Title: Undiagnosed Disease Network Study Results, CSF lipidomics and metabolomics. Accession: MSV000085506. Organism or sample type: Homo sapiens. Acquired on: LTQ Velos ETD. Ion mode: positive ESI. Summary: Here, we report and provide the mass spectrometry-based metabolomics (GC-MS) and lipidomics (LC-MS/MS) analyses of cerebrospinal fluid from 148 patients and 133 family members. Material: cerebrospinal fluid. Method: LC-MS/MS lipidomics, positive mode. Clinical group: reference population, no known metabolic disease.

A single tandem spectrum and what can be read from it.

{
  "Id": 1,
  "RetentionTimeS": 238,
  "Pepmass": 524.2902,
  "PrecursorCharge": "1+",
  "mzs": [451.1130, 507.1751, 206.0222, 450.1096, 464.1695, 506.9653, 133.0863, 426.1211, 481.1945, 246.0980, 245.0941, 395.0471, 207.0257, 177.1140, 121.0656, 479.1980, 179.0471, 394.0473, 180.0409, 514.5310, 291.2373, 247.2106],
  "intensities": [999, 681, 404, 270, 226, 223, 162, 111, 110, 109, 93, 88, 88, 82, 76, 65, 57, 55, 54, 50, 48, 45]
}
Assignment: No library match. No formula scored well. Fragments with one fitting formula: 133.0863 C6H13O3+, 121.0656 C8H9O+. Possible markers: 133.0863 (polyethylene glycol unit).
